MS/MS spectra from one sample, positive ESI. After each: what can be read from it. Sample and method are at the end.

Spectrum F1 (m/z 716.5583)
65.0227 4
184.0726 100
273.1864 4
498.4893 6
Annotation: Probably PC O-32:2, C40H78NO7P, as [M+H]+.
Fragment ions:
- 184.0726 C5H15NO4P+
- 65.0227 CH5O3+

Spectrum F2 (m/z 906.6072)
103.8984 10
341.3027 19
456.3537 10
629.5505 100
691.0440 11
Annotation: Tentative composition C47H89NO13P+.
Fragment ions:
- 341.3027 C21H41O3+

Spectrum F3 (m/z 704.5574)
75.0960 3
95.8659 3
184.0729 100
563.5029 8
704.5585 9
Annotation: Probably PC O-31:1, C39H78NO7P, as [M+H]+.
Fragment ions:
- 704.5585 C39H79NO7P+ (precursor)
- 563.5029 C36H67O4+
- 184.0729 C5H15NO4P+

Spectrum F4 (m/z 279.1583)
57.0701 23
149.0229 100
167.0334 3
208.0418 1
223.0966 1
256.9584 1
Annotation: [M+H]+ of C16H22O4; a weak lead is Dibutyl phthalate, CCCCOC(=O)c1ccccc1C(=O)OCCCC or something close to it. Class: Benzene and substituted derivatives.
Candidates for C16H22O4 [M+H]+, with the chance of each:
- 0.55 Dibutyl phthalate, CCCCOC(=O)c1ccccc1C(=O)OCCCC
- 0.11 Diisobutyl phthalate, CC(C)COC(=O)c1ccccc1C(=O)OCC(C)C
- 0.34 not listed
Fragment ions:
- 149.0229 C8H5O3+
- 57.0701 C4H9+

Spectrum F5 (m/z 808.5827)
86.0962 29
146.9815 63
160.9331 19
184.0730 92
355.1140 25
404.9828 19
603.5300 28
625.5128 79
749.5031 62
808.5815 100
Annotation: Tentative composition C44H84NNaO8P+. Class: Glycerophospholipids.
Fragment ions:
- 808.5815 C44H84NNaO8P+ (precursor)
- 146.9815 C2H5NaO4P+
- 86.0962 C5H12N+

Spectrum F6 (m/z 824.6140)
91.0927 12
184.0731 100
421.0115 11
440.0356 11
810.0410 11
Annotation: Tentative composition C47H87NO8P+. Class: Glycerophospholipids.
Fragment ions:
- 184.0731 C5H15NO4P+

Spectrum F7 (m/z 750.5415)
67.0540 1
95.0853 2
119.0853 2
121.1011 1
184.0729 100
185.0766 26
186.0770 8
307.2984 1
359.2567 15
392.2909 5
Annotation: Tentative composition C43H77NO7P+. Class: Glycerophospholipids.
Fragment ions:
- 392.2909 C20H43NO4P+
- 359.2567 C23H35O3+
- 184.0729 C5H15NO4P+

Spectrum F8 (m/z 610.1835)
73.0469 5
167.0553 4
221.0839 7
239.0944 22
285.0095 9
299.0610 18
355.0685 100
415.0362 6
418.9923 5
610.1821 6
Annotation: Likely siloxane background ion.

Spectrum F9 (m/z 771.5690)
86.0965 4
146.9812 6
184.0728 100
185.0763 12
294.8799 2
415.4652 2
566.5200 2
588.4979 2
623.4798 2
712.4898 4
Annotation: Tentative composition C43H81NO8P+.

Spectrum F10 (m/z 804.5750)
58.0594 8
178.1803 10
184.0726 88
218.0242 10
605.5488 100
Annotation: Ion C43H83NO10P+, likely [M+H]+ of C43H82NO10P; structure open. Class: Glycerophospholipids.
Candidates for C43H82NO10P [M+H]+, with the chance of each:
- 0.30 PT(18:0/18:1(9Z)), CCCCCCCCC=CCCCCCCCC(=O)OC(COC(=O)CCCCCCCCCCCCCCCCC)COP(=O)(O)OC(C)C(N)C(=O)O
- 0.08 CCCCCCCCC=CCCCCCCCC(=O)OC(COC(=O)CCCCCCCCCCCCCCCCC)COP(=O)(O)OCC(NC)C(=O)O
- 0.62 not listed
Fragment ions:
- 605.5488 C39H73O4+
- 184.0726 C5H15NO4P+

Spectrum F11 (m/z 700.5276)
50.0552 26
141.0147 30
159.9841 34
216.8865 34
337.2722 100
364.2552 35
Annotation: Ion C39H75NO7P+, likely [M+NH4]+ of C39H71O7P; structure open.

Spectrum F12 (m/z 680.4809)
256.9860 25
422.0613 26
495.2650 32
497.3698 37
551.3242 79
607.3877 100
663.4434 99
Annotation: Likely Tris(2,4-di-tert-butylphenyl)phosphate, CC(C)(C)c1ccc(OP(=O)(Oc2ccc(C(C)(C)C)cc2C(C)(C)C)Oc2ccc(C(C)(C)C)cc2C(C)(C)C)c(C(C)(C)C)c1 (C42H63O4P, [M+NH4]+). Class: Organic phosphoric acids and derivatives.
Candidates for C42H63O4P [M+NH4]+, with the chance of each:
- 0.70 Tris(2,4-di-tert-butylphenyl)phosphate, CC(C)(C)c1ccc(OP(=O)(Oc2ccc(C(C)(C)C)cc2C(C)(C)C)Oc2ccc(C(C)(C)C)cc2C(C)(C)C)c(C(C)(C)C)c1
- 0.04 tris(3,5-ditert-butylphenyl) phosphate, CC(C)(C)c1cc(OP(=O)(Oc2cc(C(C)(C)C)cc(C(C)(C)C)c2)Oc2cc(C(C)(C)C)cc(C(C)(C)C)c2)cc(C(C)(C)C)c1
- 0.26 not listed
Fragment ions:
- 607.3877 C38H56O4P+
- 551.3242 C34H48O4P+
- 495.2650 C30H40O4P+

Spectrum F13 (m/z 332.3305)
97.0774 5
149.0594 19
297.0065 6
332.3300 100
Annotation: Tentative composition C23H42N+.

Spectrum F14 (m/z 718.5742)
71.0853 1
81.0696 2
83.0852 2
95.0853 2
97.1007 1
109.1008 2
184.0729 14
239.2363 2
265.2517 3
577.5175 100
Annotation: Ion C40H81NO7P+, likely [M+H]+ of C40H80NO7P; structure open. Class: Glycerophospholipids. This scan alone may not settle the call.
Fragment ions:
- 577.5175 C37H69O4+
- 184.0729 C5H15NO4P+

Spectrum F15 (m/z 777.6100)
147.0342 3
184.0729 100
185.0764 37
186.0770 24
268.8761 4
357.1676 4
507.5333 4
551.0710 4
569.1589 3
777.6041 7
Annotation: Tentative composition C42H86N2O8P+. This ion alone may not settle the call.
Fragment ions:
- 777.6041 C42H86N2O8P+ (precursor)
- 184.0729 C5H15NO4P+

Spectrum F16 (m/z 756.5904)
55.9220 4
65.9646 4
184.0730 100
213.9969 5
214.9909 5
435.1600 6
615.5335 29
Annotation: Tentative composition C43H83NO7P+. Class: Glycerophospholipids.
Fragment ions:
- 615.5335 C40H71O4+
- 184.0730 C5H15NO4P+

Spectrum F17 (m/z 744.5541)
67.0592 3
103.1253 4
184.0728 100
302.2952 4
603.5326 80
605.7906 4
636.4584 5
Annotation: Tentative composition C41H79NO8P+. Class: Glycerophospholipids.
Fragment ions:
- 636.4584 C33H67NO8P+
- 603.5326 C39H71O4+
- 184.0728 C5H15NO4P+

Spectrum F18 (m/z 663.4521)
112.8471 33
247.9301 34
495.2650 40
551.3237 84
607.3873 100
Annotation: Tentatively Tris(2,4-di-tert-butylphenyl)phosphate, CC(C)(C)c1ccc(OP(=O)(Oc2ccc(C(C)(C)C)cc2C(C)(C)C)Oc2ccc(C(C)(C)C)cc2C(C)(C)C)c(C(C)(C)C)c1 (C42H63O4P, [M+H]+).

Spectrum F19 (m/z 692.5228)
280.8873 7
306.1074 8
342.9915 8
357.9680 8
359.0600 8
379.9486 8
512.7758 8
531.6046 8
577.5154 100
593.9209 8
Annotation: Tentative composition C37H75NO8P+. Class: Glycerophospholipids.

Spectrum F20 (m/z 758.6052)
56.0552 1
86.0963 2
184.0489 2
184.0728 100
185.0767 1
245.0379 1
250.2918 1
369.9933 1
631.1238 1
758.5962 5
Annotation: Tentative composition C43H85NO7P+. Class: Glycerophospholipids.
Fragment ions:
- 758.5962 C43H85NO7P+ (precursor)
- 184.0728 C5H15NO4P+

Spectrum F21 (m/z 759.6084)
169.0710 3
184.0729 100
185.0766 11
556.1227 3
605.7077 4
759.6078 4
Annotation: Tentative composition C43H85NO7P+.

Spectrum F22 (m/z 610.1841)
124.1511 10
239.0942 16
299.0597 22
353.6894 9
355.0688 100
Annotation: Likely siloxane background ion. This scan alone may not settle the call.

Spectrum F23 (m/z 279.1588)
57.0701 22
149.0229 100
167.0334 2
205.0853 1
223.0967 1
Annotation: [M+H]+ of C16H22O4; a weak lead is Dibutyl phthalate, CCCCOC(=O)c1ccccc1C(=O)OCCCC or something close to it. Class: Benzene and substituted derivatives.
Candidates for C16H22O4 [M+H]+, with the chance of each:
- 0.55 Dibutyl phthalate, CCCCOC(=O)c1ccccc1C(=O)OCCCC
- 0.11 Diisobutyl phthalate, CC(C)COC(=O)c1ccccc1C(=O)OCC(C)C
- 0.34 not listed
Fragment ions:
- 149.0229 C8H5O3+
- 57.0701 C4H9+

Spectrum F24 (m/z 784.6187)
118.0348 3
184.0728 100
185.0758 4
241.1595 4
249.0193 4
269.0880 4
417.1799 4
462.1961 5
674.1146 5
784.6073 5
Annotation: Tentative composition C45H87NO7P+. Class: Glycerophospholipids. This scan alone may not settle the call.
Fragment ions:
- 184.0728 C5H15NO4P+

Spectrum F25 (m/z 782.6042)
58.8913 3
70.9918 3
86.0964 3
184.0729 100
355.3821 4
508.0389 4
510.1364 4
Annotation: Tentative composition C45H85NO7P+. Class: Glycerophospholipids.
Fragment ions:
- 184.0729 C5H15NO4P+

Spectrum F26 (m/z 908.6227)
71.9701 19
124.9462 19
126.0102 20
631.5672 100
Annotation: Tentative composition C47H91NO13P+.

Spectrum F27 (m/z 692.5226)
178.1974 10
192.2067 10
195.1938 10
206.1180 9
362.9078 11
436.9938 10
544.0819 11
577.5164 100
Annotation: Tentative composition C37H75NO8P+. Class: Glycerophospholipids.

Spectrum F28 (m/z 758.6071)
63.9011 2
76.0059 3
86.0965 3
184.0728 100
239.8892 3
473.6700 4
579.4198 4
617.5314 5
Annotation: Tentative composition C43H85NO7P+. Class: Glycerophospholipids.
Fragment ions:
- 184.0728 C5H15NO4P+

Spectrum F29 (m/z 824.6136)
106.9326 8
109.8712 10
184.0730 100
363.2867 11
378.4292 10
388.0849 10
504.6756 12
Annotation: Tentative composition C47H87NO8P+.
Fragment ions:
- 363.2867 C23H39O3+
- 184.0730 C5H15NO4P+

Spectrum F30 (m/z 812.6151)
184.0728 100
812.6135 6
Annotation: Ion C46H87NO8P+, likely [M+H]+ of C46H86NO8P; structure open. Class: Glycerophospholipids. This scan alone may not settle the call.
Fragment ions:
- 812.6135 C46H87NO8P+ (precursor)
- 184.0728 C5H15NO4P+

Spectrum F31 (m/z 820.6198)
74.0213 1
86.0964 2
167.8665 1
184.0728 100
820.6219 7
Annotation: Ion C48H87NO7P+, likely [M+H]+ of C48H86NO7P; structure open. Class: Glycerophospholipids.
Fragment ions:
- 820.6219 C48H87NO7P+ (precursor)
- 184.0728 C5H15NO4P+

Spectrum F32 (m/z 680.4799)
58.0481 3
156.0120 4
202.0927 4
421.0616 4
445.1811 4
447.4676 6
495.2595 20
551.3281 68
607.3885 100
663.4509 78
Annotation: Likely Tris(2,4-di-tert-butylphenyl)phosphate, CC(C)(C)c1ccc(OP(=O)(Oc2ccc(C(C)(C)C)cc2C(C)(C)C)Oc2ccc(C(C)(C)C)cc2C(C)(C)C)c(C(C)(C)C)c1 (C42H63O4P, [M+NH4]+). Class: Organic phosphoric acids and derivatives.
Candidates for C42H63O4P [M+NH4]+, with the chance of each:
- 0.72 Tris(2,4-di-tert-butylphenyl)phosphate, CC(C)(C)c1ccc(OP(=O)(Oc2ccc(C(C)(C)C)cc2C(C)(C)C)Oc2ccc(C(C)(C)C)cc2C(C)(C)C)c(C(C)(C)C)c1
- 0.04 tris(3,5-ditert-butylphenyl) phosphate, CC(C)(C)c1cc(OP(=O)(Oc2cc(C(C)(C)C)cc(C(C)(C)C)c2)Oc2cc(C(C)(C)C)cc(C(C)(C)C)c2)cc(C(C)(C)C)c1
- 0.24 not listed
Fragment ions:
- 663.4509 C42H64O4P+
- 607.3885 C38H56O4P+
- 551.3281 C34H48O4P+

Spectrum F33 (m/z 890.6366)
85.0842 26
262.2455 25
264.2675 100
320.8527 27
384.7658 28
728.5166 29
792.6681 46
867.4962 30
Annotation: Tentative composition C48H92NO11S+.

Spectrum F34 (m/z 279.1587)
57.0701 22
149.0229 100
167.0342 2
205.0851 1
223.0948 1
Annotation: [M+H]+ of C16H22O4; a weak lead is Dibutyl phthalate, CCCCOC(=O)c1ccccc1C(=O)OCCCC or something close to it. Class: Benzene and substituted derivatives.
Candidates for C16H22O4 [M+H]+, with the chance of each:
- 0.55 Dibutyl phthalate, CCCCOC(=O)c1ccccc1C(=O)OCCCC
- 0.11 Diisobutyl phthalate, CC(C)COC(=O)c1ccccc1C(=O)OCC(C)C
- 0.34 not listed
Fragment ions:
- 149.0229 C8H5O3+
- 57.0701 C4H9+

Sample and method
Sample origin: Homo sapiens
MS platform: Thermo Q Exactive Orbitrap
Preparation in this study: Monophasic extraction of cell plates with butanol-methanol 1:1; reversed-phase Acquity CSH C18 (100 x 2.1 mm, 1.7 um) on Q Exactive Orbitrap, positive mode.
This injection: extract: butanol-methanol 1:1; strain: CWR22res; material: prostate cancer cells; genotype: THEM6 overexpression; condition: CWR22res_T6_OE
Project: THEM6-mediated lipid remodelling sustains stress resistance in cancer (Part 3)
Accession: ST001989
